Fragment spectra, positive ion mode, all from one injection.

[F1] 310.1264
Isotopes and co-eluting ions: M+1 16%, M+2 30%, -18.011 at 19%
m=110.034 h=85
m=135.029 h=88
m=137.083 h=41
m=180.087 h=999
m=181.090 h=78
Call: Tentative formulas, best first: C10H20N3O8+ (81% of fragment height). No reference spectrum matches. It comes off at 108 s. Energy setting: 15.

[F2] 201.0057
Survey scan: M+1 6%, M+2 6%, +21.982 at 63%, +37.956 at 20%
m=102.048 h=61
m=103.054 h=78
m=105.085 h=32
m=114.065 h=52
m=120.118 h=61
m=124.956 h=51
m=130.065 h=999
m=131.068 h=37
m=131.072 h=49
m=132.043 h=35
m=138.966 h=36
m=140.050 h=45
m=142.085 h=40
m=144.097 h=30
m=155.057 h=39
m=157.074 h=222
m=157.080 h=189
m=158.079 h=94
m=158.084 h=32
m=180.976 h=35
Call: Formula: undetermined. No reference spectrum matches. It comes off at 55 s. Energy setting: 15.

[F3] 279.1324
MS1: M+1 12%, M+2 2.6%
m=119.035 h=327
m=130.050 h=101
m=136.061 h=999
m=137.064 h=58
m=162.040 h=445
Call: Likely formula C14H18N2O4 ([M+H]+, ion C14H19N2O4+). Likely class: Carboxylic acids and derivatives. This scan alone may not settle the call. Confidence 0.91. It comes off at 114 s. Energy setting: 15.
Possible structures for C14H18N2O4 [M+H]+ (probability): NC(Cc1ccccc1)C(=O)N1CC(O)CC1C(=O)O 30%; NC(Cc1ccccc1)C(=O)OC1CNC(C(=O)O)C1 4%; CC(=O)CC(N)C(=O)NC(Cc1ccccc1)C(=O)O (in silico) 3%; something else 63%
Annotated peaks: 119.035 C4H7O4+; 130.050 C5H8NO3+; 136.061 C4H10NO4+

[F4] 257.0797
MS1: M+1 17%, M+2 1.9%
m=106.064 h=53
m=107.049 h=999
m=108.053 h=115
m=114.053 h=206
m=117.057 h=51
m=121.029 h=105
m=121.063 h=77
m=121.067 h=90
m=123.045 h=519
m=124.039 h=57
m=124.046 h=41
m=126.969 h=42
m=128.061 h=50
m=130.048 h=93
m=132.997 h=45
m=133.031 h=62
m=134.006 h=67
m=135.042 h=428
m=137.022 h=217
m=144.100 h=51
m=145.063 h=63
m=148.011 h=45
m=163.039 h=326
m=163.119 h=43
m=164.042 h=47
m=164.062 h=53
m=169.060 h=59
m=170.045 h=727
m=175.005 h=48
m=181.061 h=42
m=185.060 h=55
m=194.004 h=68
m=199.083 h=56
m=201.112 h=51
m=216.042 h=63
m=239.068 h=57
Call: Likely formula C15H12O4 ([M+H]+, ion C15H13O4+). Confidence 0.72. It comes off at 149 s. Energy setting: 15.
Possible structures for C15H12O4 [M+H]+ (probability): Dihydrodaidzein, O=C1c2ccc(O)cc2OCC1c1ccc(O)cc1 15%; something else 85%
Annotated peaks: 107.049 C7H7O+; 121.029 C7H5O2+; 123.045 C7H7O2+; 137.022 C7H5O3+; 163.039 C9H7O3+; 185.060 C12H9O2+

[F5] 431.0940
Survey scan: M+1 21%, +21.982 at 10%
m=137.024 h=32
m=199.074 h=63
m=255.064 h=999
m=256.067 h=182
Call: Likely formula C21H18O10 ([M+H]+, ion C21H19O10+). Likely class: Isoflavonoids. Confidence 0.84. It comes off at 139 s. Energy setting: 15.
Possible structures for C21H18O10 [M+H]+ (probability): daidzein-7-o-glucuronide, O=C(O)C1OC(Oc2ccc3c(=O)c(-c4ccc(O)cc4)coc3c2)C(O)C(O)C1O 49%; Daidzein 4'-O-glucuronide, O=C(O)C1OC(Oc2ccc(-c3coc4cc(O)ccc4c3=O)cc2)C(O)C(O)C1O 6%; something else 45%
Annotated peaks: 199.074 C13H11O2+; 255.064 C15H11O4+

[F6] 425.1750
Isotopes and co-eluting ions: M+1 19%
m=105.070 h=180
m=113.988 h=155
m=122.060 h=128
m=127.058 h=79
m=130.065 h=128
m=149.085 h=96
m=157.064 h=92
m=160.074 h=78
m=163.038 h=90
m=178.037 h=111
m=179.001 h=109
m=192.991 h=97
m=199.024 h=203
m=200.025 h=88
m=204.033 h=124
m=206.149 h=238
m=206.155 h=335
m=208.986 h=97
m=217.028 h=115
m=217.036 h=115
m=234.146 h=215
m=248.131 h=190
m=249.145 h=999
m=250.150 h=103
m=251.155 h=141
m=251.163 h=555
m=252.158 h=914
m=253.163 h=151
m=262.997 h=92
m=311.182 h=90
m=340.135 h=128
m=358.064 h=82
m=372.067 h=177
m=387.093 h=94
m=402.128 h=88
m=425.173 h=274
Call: Losses from the precursor: C6H8O6 to 249.145. Formula: undetermined. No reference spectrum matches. It comes off at 143 s. Energy setting: 15.

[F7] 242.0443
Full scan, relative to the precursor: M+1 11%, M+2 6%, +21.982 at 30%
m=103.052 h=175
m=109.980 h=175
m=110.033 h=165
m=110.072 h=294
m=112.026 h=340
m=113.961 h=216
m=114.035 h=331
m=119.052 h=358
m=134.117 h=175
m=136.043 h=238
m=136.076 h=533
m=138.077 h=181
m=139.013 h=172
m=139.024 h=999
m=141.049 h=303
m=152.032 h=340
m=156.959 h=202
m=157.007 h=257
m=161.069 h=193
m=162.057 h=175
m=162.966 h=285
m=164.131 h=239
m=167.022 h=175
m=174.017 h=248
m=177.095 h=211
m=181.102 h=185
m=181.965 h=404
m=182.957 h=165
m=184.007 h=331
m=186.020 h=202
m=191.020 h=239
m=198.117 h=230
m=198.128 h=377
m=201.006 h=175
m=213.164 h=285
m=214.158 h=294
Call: Tentative formulas, best first: C8H11F3NO2S+ (53% of fragment height). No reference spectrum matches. It comes off at 92 s. Energy setting: 15.

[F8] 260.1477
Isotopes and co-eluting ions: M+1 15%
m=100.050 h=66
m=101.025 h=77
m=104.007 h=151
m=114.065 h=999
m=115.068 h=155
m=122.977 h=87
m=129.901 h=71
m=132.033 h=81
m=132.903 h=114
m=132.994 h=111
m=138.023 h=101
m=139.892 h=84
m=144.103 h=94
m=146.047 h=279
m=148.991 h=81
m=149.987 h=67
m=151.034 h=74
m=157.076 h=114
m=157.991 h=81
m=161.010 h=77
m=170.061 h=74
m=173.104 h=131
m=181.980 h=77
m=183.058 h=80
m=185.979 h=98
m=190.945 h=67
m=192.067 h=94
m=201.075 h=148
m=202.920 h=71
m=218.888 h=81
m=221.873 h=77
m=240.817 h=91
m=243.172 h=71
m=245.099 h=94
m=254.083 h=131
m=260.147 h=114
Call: Losses from the precursor: C3H9N to 201.075. Low-mass fragments fit 114.065 C4H8N3O+. Formula: undetermined. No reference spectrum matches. It comes off at 83 s. Energy setting: 15.

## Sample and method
Instrument: Waters SYNAPT G2-S
